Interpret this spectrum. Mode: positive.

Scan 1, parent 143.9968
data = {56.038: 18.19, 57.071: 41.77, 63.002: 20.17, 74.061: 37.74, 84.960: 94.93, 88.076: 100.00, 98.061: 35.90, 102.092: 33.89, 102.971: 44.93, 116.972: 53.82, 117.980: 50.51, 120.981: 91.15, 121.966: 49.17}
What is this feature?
Formula: undetermined. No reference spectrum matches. Observed at 18.8 min.

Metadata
Acquired on: Q Exactive
Study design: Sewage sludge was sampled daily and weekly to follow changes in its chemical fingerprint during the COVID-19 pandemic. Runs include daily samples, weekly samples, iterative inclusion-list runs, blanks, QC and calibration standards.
Material: sewage sludge
Method: iterative inclusion list acquisition
Study: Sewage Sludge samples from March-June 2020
